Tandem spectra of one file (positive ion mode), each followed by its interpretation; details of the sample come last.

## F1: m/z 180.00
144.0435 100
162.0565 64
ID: Reads as inorganic or metal-containing ion. A better scan would help confirm this. Eluted at 183 s.

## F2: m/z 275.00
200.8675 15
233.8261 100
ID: Reads as inorganic or metal-containing ion. A better scan would help confirm this. Eluted at 181 s.

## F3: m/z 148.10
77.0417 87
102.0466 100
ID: Reads as inorganic or metal-containing ion. A better scan would help confirm this. Eluted at 182 s.

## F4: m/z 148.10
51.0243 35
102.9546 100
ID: Reads as inorganic or metal-containing ion. A better scan would help confirm this. Eluted at 174 s.

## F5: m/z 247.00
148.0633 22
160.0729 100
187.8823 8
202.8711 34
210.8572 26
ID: Reads as inorganic or metal-containing ion. A better scan would help confirm this. Eluted at 178 s.

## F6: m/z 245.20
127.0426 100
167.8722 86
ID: Reads as inorganic or metal-containing ion. A better scan would help confirm this. Eluted at 176 s.

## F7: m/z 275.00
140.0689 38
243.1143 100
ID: Reads as inorganic or metal-containing ion. A better scan would help confirm this. Eluted at 184 s.

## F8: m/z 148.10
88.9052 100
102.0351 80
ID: Reads as inorganic or metal-containing ion. A better scan would help confirm this. Eluted at 177 s.

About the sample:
Instrument: ABI Sciex 5600 TripleTOF
Run type: standard
Run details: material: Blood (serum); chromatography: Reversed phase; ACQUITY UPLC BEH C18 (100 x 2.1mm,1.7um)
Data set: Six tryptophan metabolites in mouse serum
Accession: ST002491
